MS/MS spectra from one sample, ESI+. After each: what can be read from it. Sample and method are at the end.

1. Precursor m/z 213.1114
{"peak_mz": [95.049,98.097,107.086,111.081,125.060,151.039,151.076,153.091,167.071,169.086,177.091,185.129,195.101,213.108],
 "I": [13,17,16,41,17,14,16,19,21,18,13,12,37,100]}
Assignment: Precursor loses H2O to 195.101, 2 H2O to 177.091, C2H6O to 167.071, C2H4O2 to 153.091. Low-mass fragments fit 125.060 C7H9O2+, 111.081 C7H11O+, 107.086 C8H11+, 95.049 C6H7O+. Formula: undetermined. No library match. RT 67 s.

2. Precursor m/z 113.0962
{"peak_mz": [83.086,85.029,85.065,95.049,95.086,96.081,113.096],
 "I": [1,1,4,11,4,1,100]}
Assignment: Likely formula C7H12O ([M+H]+, ion C7H13O+). RT 68 s.

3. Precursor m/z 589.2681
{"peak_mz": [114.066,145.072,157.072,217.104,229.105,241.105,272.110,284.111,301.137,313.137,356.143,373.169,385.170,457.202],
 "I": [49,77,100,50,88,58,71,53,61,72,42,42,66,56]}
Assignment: Low-mass fragments fit 114.066 C4H8N3O+. Ranked ion formulas (unconfirmed): C20H41N6O14+, score 0.18. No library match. RT 116 s.

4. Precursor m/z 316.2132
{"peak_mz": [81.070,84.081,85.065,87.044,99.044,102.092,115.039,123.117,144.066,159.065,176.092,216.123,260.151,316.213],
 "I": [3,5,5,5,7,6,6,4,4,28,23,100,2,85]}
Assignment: Tentatively COC(=O)CCC(=O)OCCN1C(C)(C)CC(O)CC1(C)C (C16H29NO5, [M+H]+). Estimated probability 0.66. RT 79 s.
Peak assignments: 316.213 C16H30NO5+ precursor; 216.123 C10H18NO4+; 176.092 C7H14NO4+; 159.065 C7H11O4+; 123.117 C9H15+; 115.039 C5H7O3+; 102.092 C5H12NO+; 99.044 C5H7O2+; 87.044 C4H7O2+; 85.065 C5H9O+; 84.081 C5H10N+
Candidates for C16H29NO5 [M+H]+, with the chance of each: COC(=O)CCC(=O)OCCN1C(C)(C)CC(O)CC1(C)C, p=0.66; C=C(CC(=O)OC)OOCCN1C(C)(C)CC(O)CC1(C)C, p=0.06; COC(=O)CCC(=O)OCCN1C(C)(C)CCC(O)C1(C)C, p=0.03; not listed, p=0.25

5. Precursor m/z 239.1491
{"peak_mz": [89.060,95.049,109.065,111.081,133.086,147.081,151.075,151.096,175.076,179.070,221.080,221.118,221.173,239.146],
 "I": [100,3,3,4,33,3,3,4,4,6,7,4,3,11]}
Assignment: [M+H]+ of C10H22O6, probably pentaethylene glycol, OCCOCCOCCOCCOCCO. Estimated probability 0.85. RT 64 s.
Peak assignments: 133.086 C6H13O3+ from *CCOCCOCCO; 89.060 C4H9O2+ from *CCOCCO
Candidates for C10H22O6 [M+H]+, with the chance of each: pentaethylene glycol, OCCOCCOCCOCCOCCO, p=0.85; not listed, p=0.15

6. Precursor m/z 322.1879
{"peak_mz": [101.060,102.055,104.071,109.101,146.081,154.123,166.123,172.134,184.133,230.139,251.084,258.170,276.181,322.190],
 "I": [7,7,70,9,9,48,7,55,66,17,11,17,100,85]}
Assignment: Low-mass fragments fit 172.134 C9H18NO2+, 166.123 C10H16NO+, 154.123 C9H16NO+, 146.081 C6H12NO3+, 109.101 C8H13+, 104.071 C4H10NO2+, 102.055 C4H8NO2+, 101.060 C5H9O2+. Formula: undetermined. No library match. RT 56 s.

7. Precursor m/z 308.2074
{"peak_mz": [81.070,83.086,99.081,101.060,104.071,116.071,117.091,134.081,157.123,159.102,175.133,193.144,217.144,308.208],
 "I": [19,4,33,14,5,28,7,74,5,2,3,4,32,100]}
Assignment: Tentative composition C14H30NO6+. Estimated probability 0.64. RT 91 s.
Peak assignments: 308.208 C14H30NO6+ precursor; 217.144 C11H21O4+ (C3H9NO2 lost); 193.144 C9H21O4+; 175.133 C9H19O3+; 157.123 C9H17O2+; 134.081 C5H12NO3+; 117.091 C6H13O2+; 116.071 C5H10NO2+; 104.071 C4H10NO2+; 101.060 C5H9O2+; 99.081 C6H11O+; 83.086 C6H11+; 81.070 C6H9+

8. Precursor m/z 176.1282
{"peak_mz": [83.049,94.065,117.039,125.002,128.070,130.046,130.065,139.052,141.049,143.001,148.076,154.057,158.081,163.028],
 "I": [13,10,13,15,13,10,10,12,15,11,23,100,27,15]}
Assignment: Composition C8H18NO3+; not identified further. A better scan would help confirm this. RT 80 s.

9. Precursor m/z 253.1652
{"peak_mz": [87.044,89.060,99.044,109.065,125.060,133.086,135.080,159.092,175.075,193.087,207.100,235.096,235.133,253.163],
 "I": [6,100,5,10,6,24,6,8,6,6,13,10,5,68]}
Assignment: Low-mass fragments fit 133.086 C6H13O3+, 89.060 C4H9O2+. Possible markers: 133.086 (polyethylene glycol unit), 89.060 (polyethylene glycol unit). Ranked ion formulas (unconfirmed): C11H25O6+, score 0.34. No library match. RT 115 s.

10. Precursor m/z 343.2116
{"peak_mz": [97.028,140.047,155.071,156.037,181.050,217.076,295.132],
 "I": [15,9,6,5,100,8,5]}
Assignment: Low-mass fragments fit 155.071 C8H11O3+, 97.028 C5H5O2+. Formula: undetermined. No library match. RT 56 s.

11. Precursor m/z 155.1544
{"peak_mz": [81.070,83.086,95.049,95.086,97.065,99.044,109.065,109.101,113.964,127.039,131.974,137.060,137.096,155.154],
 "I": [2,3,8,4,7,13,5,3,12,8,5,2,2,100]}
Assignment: Tentative composition C9H19N2+. This ion alone may not settle the call. RT 106 s.

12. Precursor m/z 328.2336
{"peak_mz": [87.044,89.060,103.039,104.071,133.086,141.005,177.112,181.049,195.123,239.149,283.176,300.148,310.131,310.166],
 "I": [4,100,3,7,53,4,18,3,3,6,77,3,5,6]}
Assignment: Tentatively CCOCCOCCOCCOCCOCCOCCO (C14H30O7, [M+NH4]+). Estimated probability 0.62. RT 105 s.
Peak assignments: 283.176 C12H27O7+ (C2H7N lost); 239.149 C10H23O6+ (C4H11NO lost); 177.112 C8H17O4+; 133.086 C6H13O3+; 89.060 C4H9O2+; 87.044 C4H7O2+
Candidates for C14H30O7 [M+NH4]+, with the chance of each: CCOCCOCCOCCOCCOCCOCCO, p=0.62; not listed, p=0.38

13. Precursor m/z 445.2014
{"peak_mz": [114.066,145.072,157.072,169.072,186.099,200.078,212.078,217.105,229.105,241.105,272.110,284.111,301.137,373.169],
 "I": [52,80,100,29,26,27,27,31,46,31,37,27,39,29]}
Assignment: Low-mass fragments fit 169.072 C6H9N4O2+, 114.066 C4H8N3O+. Formula: undetermined. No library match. RT 72 s.

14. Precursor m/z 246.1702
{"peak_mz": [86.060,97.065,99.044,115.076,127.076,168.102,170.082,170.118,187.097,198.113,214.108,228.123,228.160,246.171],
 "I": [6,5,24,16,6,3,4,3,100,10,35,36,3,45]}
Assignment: Composition C12H24NO4+; not identified further. A better scan would help confirm this. Estimated probability 0.96. RT 64 s.
Peak assignments: 246.171 C12H24NO4+ precursor; 198.113 C10H16NO3+ (C2H8O lost); 187.097 C9H15O4+ (C3H9N lost); 127.076 C7H11O2+; 115.076 C6H11O2+; 99.044 C5H7O2+; 97.065 C6H9O+; 86.060 C4H8NO+

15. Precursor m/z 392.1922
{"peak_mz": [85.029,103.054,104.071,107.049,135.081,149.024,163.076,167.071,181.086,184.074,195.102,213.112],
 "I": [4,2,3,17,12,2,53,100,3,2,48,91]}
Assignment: Tentatively Dihydrosyringin, COc1cc(CCCO)cc(OC)c1OC1OC(CO)C(O)C(O)C1O or a related isomer (C17H26O9, [M+NH4]+). Estimated probability 0.61. RT 128 s.
Peak assignments: 213.112 C11H17O4+; 195.102 C11H15O3+; 167.071 C9H11O3+; 163.076 C10H11O2+; 135.081 C9H11O+; 107.049 C7H7O+; 85.029 C4H5O2+
Candidates for C17H26O9 [M+NH4]+, with the chance of each: Dihydrosyringin, COc1cc(CCCO)cc(OC)c1OC1OC(CO)C(O)C(O)C1O, p=0.61; not listed, p=0.39

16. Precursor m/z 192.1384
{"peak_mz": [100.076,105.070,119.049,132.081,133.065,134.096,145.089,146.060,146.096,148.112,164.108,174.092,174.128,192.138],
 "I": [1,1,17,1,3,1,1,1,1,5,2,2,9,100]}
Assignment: Tentatively DEET, CCN(CC)C(=O)c1cccc(C)c1 (C12H17NO, [M+H]+). Class: Benzene and substituted derivatives. Estimated probability 0.57. RT 61 s.
Peak assignments: 192.138 C12H18NO+ precursor; 174.128 C12H16N+ (H2O lost); 164.108 C10H14NO+ (C2H4 lost); 148.112 C10H14N+ (C2H4O lost); 146.096 C10H12N+ (C2H6O lost); 134.096 C9H12N+ (C3H6O lost); 133.065 C9H9O+ (C3H9N lost); 132.081 C9H10N+ (C3H8O lost); 119.049 C8H7O+ (C4H11N lost); 105.070 C8H9+ (C4H9NO lost); 100.076 C5H10NO+ (C7H8 lost)
Candidates for C12H17NO [M+H]+, with the chance of each: DEET, CCN(CC)C(=O)c1cccc(C)c1, p=0.57; not listed, p=0.43

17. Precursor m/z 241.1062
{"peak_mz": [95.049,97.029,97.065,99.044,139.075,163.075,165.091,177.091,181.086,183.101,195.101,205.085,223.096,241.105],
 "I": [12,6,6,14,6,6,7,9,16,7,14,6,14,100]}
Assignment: Precursor loses H2O to 223.096, CH2O2 to 195.101, CH2O2 + H2O to 177.091, C6H10O4 to 95.049. Low-mass fragments fit 99.044 C5H7O2+, 97.065 C6H9O+, 97.029 C5H5O2+, 95.049 C6H7O+. Formula: undetermined. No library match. RT 108 s.

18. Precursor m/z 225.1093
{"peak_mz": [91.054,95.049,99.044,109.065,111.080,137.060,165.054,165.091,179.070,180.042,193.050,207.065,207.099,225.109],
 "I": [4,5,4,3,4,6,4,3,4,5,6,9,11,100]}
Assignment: Tentative composition C10H18NaO4+. A better scan would help confirm this. Estimated probability 0.72. RT 61 s.
Peak assignments: 225.109 C10H18NaO4+ precursor; 207.099 C10H16NaO3+ (H2O lost); 165.091 C10H13O2+ (H5NaO2 lost); 137.060 C8H9O2+ (C2H9NaO2 lost); 111.080 C7H11O+; 109.065 C7H9O+; 99.044 C5H7O2+; 95.049 C6H7O+; 91.054 C7H7+

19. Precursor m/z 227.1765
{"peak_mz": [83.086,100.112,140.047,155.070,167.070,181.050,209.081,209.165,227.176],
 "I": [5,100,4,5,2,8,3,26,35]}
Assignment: Tentatively 1,8-diazacyclotetradecane-2,7-dione, O=C1CCCCC(=O)NCCCCCCN1 (C12H22N2O2, [M+H]+). Estimated probability 0.63. RT 73 s.
Peak assignments: 227.176 C12H23N2O2+ precursor; 209.165 C12H21N2O+ (H2O lost); 100.112 C6H14N+; 83.086 C6H11+
Candidates for C12H22N2O2 [M+H]+, with the chance of each: 1,8-diazacyclotetradecane-2,7-dione, O=C1CCCCC(=O)NCCCCCCN1, p=0.63; not listed, p=0.37

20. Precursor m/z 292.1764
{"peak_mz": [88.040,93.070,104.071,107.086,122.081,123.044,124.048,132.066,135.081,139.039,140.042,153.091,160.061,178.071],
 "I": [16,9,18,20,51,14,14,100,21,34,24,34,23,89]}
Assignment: Likely formula C13H25NO6 ([M+H]+, ion C13H26NO6+). A better scan would help confirm this. Estimated probability 0.77. RT 121 s.
Peak assignments: 178.071 C6H12NO5+; 160.061 C6H10NO4+; 153.091 C9H13O2+; 139.039 C7H7O3+; 135.081 C9H11O+; 132.066 C5H10NO3+; 123.044 C7H7O2+; 122.081 C4H12NO3+; 107.086 C8H11+; 104.071 C4H10NO2+; 93.070 C7H9+; 88.040 C3H6NO2+

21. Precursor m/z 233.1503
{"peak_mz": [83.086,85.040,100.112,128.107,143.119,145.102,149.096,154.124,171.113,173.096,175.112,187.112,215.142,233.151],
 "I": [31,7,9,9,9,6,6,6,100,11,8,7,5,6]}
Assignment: Tentatively 2-hydroxyethyl N-(6-formamidohexyl)carbamate, O=CNCCCCCCNC(=O)OCCO (C10H20N2O4, [M+H]+). Estimated probability 0.51. RT 123 s.
Peak assignments: 233.151 C10H21N2O4+ precursor; 171.113 C8H15N2O2+ (C2H6O2 lost); 154.124 C9H16NO+ (CH5NO3 lost); 143.119 C7H15N2O+ (C3H6O3 lost); 128.107 C7H14NO+; 100.112 C6H14N+; 85.040 C3H5N2O+; 83.086 C6H11+
Candidates for C10H20N2O4 [M+H]+, with the chance of each: 2-hydroxyethyl N-(6-formamidohexyl)carbamate, O=CNCCCCCCNC(=O)OCCO, p=0.51; not listed, p=0.49

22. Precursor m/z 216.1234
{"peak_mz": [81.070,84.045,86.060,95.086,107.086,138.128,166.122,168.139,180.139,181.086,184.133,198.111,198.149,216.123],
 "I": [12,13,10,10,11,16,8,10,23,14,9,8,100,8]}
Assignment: Composition C10H18NO4+; not identified further. RT 126 s.

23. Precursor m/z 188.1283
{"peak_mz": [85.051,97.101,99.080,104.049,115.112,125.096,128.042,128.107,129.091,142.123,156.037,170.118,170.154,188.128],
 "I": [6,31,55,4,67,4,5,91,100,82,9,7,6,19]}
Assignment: Tentatively 2-amino-4-oxononanoic acid, CCCCCC(=O)CC(N)C(=O)O (C9H17NO3, [M+H]+). Estimated probability 0.51. RT 97 s.
Peak assignments: 188.128 C9H18NO3+ precursor; 170.118 C9H16NO2+ (H2O lost); 142.123 C8H16NO+ (CH2O2 lost); 129.091 C7H13O2+ (C2H5NO lost); 128.107 C7H14NO+ (C2H4O2 lost); 125.096 C8H13O+ (CH5NO2 lost); 115.112 C7H15O+ (C2H3NO2 lost); 104.049 C7H6N+ (C2H12O3 lost); 99.080 C6H11O+ (C3H7NO2 lost); 97.101 C7H13+ (C2H5NO3 lost)
Candidates for C9H17NO3 [M+H]+, with the chance of each: 2-amino-4-oxononanoic acid, CCCCCC(=O)CC(N)C(=O)O, p=0.51; not listed, p=0.49

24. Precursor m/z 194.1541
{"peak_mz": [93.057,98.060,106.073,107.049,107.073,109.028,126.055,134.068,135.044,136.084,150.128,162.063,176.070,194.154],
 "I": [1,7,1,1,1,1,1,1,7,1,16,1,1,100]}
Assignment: Tentative composition C12H20NO+. The call may need more than this one scan. Estimated probability 0.82. RT 122 s.
Peak assignments: 194.154 C12H20NO+ precursor; 150.128 C10H16N+ (C2H4O lost); 98.060 C5H8NO+ (C7H12 lost)
Candidates for C12H19NO [M+H]+, with the chance of each: 1-azatricyclo[7.3.1.05,13]tridecan-2-one, O=C1CCC2CCCC3CCCN1C32, p=0.12; not listed, p=0.88

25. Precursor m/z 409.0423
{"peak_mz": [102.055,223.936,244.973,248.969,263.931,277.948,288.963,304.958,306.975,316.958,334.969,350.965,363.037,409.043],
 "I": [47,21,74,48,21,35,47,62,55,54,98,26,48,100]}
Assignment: Reads as inorganic or metal-containing ion. Estimated probability 0.65. RT 66 s.

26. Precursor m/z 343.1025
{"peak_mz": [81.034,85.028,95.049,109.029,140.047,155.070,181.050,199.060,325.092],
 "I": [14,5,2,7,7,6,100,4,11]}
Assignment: Tentatively COc1cc(C(=O)OCC2OC(O)C(O)C(O)C2O)cc(OC)c1O or a related isomer (C15H20O10, [M+H-H2O]+). Estimated probability 0.59. RT 95 s.
Peak assignments: 325.092 C15H17O8+ (H2O lost); 181.050 C9H9O4+; 155.070 C8H11O3+; 109.029 C6H5O2+; 85.028 C4H5O2+; 81.034 C5H5O+
Candidates for C15H20O10 [M+H-H2O]+, with the chance of each: COc1cc(C(=O)OCC2OC(O)C(O)C(O)C2O)cc(OC)c1O, p=0.59; Benzoic acid + 1O, 2MeO, O-Hex, COc1cc(C(=O)OC2OC(CO)C(O)C(O)C2O)cc(OC)c1O, p=0.05; not listed, p=0.36

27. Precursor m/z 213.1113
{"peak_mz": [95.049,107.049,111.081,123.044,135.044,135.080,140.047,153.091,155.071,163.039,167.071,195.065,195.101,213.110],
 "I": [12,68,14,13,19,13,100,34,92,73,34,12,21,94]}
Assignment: Precursor loses H2O to 195.101, C2H4O2 to 153.091. Low-mass fragments fit 155.071 C8H11O3+, 135.080 C9H11O+, 123.044 C7H7O2+, 111.081 C7H11O+, 107.049 C7H7O+, 95.049 C6H7O+. Formula: undetermined. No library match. RT 116 s.

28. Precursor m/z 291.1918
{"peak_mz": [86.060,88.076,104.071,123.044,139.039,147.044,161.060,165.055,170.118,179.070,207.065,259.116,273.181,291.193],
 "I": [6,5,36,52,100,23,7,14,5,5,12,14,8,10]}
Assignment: Low-mass fragments fit 170.118 C9H16NO2+, 104.071 C4H10NO2+, 86.060 C4H8NO+. Formula: undetermined. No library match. RT 83 s.

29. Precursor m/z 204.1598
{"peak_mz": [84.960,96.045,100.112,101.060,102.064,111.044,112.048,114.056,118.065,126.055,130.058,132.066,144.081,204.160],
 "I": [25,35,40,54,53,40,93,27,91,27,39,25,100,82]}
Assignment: Tentative composition C10H22NO3+. RT 59 s.

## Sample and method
Organism listed for the study: Homo sapiens
MS platform: Q Exactive
Study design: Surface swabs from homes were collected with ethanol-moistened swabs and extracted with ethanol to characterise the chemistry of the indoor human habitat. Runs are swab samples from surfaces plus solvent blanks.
Material: surface swab
Setting: house
Extract: ethanol
Study: Homechem LCMS data
MassIVE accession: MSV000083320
